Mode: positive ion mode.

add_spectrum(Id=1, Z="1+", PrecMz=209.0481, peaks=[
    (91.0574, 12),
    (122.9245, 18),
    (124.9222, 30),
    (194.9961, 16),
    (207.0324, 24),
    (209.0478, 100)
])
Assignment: Reads as siloxane background ion. A better scan would help confirm this. RT 51 s.

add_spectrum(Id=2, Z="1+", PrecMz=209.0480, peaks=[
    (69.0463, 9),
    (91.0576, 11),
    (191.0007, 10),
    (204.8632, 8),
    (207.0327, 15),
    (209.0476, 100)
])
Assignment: Reads as siloxane background ion. A better scan would help confirm this. RT 61 s.

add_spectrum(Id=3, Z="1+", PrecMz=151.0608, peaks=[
    (61.0113, 3),
    (73.0474, 56),
    (75.0268, 2),
    (91.0579, 100, "C4H11S+ loss of C2H4S"),
    (93.0370, 2),
    (136.0375, 3),
    (151.0609, 90, "C6H15S2+ (precursor)")
])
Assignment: Tentative composition C6H15S2+. RT 64 s.
Chance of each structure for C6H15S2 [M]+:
- CCC[S+](C)CCS (in silico), p=17%
- not listed, p=83%

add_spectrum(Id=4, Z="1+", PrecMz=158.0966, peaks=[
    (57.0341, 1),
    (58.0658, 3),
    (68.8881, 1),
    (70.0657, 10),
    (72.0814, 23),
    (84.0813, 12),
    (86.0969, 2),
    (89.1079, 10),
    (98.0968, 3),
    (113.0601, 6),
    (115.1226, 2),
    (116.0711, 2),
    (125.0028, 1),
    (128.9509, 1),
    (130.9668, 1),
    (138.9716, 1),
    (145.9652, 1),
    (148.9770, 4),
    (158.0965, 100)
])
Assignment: Tentative composition C11H12N+. RT 66 s.

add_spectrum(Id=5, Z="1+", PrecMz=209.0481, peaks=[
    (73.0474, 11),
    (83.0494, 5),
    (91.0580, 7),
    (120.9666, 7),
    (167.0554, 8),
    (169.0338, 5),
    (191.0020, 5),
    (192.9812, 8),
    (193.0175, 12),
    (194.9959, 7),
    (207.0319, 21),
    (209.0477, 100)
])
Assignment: Reads as siloxane background ion. RT 66 s.

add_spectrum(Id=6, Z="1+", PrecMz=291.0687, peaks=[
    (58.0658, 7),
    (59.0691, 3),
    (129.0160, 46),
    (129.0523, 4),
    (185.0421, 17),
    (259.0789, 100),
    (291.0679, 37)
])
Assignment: Ion C9H16NaO9+, likely [M+Na]+ of C9H16O9; structure open. RT 68 s.

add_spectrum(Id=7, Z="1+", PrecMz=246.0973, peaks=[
    (94.0657, 4, "C6H8N+"),
    (98.0606, 3, "C5H8NO+"),
    (100.0762, 3, "C5H10NO+"),
    (101.0234, 2, "C4H5O3+"),
    (102.0915, 2, "C5H12NO+"),
    (113.0598, 2, "C6H9O2+"),
    (116.0710, 5, "C5H10NO2+"),
    (122.0602, 7, "C7H8NO+"),
    (124.0760, 6, "C7H10NO+"),
    (125.0596, 2, "C7H9O2+"),
    (126.0551, 2, "C6H8NO2+"),
    (136.0757, 9, "C8H10NO+"),
    (138.0552, 2, "C7H8NO2+"),
    (140.0705, 4, "C7H10NO2+"),
    (143.0270, 3),
    (146.0813, 7, "C6H12NO3+"),
    (150.0548, 4, "C8H8NO2+ loss of C2H8O4"),
    (151.0627, 2),
    (152.0707, 30, "C8H10NO2+ loss of C2H6O4"),
    (154.0501, 3, "C7H8NO3+ loss of C3H8O3"),
    (154.0863, 11, "C8H12NO2+ loss of C2H4O4"),
    (164.0709, 7, "C9H10NO2+ loss of CH6O4"),
    (168.0654, 6, "C8H10NO3+ loss of C2H6O3"),
    (169.0735, 5, "C8H11NO3+•"),
    (170.0812, 2, "C8H12NO3+ loss of C2H4O3"),
    (172.0602, 7, "C7H10NO4+ loss of C3H6O2"),
    (180.0656, 3, "C9H10NO3+ loss of CH6O3"),
    (182.0812, 12, "C9H12NO3+ loss of CH2O2 + H2O"),
    (186.0769, 2, "C8H12NO4+ loss of C2H4O2"),
    (196.0616, 2, "C9H10NO4+ loss of CH6O2"),
    (198.0758, 8, "C9H12NO4+ loss of CH4O2"),
    (200.0917, 41, "C9H14NO4+ loss of CH2O2"),
    (210.0762, 19, "C10H12NO4+ loss of 2 H2O"),
    (228.0865, 4, "C10H14NO5+ loss of H2O"),
    (231.0734, 4),
    (246.0971, 100, "C10H16NO6+ (precursor)")
])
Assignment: Tentatively Mycosporine glycine, COC1=C(NCC(=O)O)CC(O)(CO)CC1=O (C10H15NO6, [M+H]+). RT 70 s.
Chance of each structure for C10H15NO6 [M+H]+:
- Mycosporine glycine, COC1=C(NCC(=O)O)CC(O)(CO)CC1=O, p=53%
- not listed, p=47%

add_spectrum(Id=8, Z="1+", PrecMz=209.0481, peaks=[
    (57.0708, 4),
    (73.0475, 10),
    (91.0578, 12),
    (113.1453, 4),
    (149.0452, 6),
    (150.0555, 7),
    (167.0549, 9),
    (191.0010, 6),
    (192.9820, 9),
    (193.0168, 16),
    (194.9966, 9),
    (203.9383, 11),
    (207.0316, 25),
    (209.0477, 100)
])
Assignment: Reads as siloxane background ion. RT 72 s.

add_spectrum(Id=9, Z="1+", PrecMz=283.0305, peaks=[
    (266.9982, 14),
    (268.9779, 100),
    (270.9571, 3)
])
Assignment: Reads as inorganic or metal-containing ion. RT 74 s.

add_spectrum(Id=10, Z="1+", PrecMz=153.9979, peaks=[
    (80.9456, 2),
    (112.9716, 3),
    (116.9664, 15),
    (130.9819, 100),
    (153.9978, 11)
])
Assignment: Reads as inorganic or metal-containing ion. RT 75 s.

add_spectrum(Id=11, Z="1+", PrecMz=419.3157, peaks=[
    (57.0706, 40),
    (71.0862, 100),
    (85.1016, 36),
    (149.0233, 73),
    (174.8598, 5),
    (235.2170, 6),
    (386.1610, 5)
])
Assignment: Low-mass fragments fit 85.1016 C6H13+, 71.0862 C5H11+. RT 77 s.

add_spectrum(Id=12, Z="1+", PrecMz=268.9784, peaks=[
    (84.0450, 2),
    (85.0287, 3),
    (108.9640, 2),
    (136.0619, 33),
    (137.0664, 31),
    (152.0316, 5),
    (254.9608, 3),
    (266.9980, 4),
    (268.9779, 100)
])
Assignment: Unassigned. RT 78 s.

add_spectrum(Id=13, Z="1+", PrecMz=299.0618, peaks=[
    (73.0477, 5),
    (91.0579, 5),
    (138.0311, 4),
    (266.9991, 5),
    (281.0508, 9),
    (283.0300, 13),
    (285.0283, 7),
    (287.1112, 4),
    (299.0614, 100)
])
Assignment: Reads as metal adduct ion. RT 78 s.

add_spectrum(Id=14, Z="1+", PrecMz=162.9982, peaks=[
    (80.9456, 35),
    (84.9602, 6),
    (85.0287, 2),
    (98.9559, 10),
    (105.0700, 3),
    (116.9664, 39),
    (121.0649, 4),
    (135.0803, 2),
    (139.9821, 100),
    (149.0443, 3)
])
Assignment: Reads as inorganic or metal-containing ion. RT 80 s.

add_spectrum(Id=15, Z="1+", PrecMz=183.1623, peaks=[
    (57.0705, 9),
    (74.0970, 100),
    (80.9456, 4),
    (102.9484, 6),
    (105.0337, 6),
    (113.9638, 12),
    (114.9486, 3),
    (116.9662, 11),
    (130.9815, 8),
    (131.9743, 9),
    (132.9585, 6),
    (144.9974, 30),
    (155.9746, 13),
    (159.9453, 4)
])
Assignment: Low-mass fragments fit 74.0970 C4H12N+. RT 82 s.

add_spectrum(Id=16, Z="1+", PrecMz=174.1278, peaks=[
    (57.0706, 10, "C4H9+"),
    (73.9690, 2),
    (77.9389, 2),
    (79.9844, 2),
    (89.9642, 9),
    (117.9585, 5),
    (118.0653, 8, "C8H8N+ loss of C4H8"),
    (132.0809, 25, "C9H10N+ loss of C3H6"),
    (135.9691, 5),
    (144.0805, 2, "C10H10N+ loss of C2H6"),
    (145.0889, 5, "C10H11N+•"),
    (159.1044, 10, "C11H13N+•"),
    (174.1277, 100, "C12H16N+ (precursor)")
])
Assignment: Tentatively 2,2,4-Trimethyl-1,2-dihydroquinoline, CC1=CC(C)(C)Nc2ccccc21 (C12H15N, [M+H]+). RT 82 s.
Chance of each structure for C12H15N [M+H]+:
- 2,2,4-Trimethyl-1,2-dihydroquinoline, CC1=CC(C)(C)Nc2ccccc21, p=60%
- 3-tert-butyl-1H-indole, CC(C)(C)c1c[nH]c2ccccc12, p=6%
- 2-tert-butyl-3H-indole, CC(C)(C)C1=Nc2ccccc2C1, p=4%
- not listed, p=30%

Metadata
Sample origin: Stanieria cyanosphaera SAG 33.87
Instrument: Q Exactive HF
Study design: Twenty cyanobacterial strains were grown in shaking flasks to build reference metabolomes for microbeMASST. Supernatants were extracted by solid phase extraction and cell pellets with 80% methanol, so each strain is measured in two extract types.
Run details: extract: 80% methanol; material: cell pellet; setting: shaking flask culture
Study: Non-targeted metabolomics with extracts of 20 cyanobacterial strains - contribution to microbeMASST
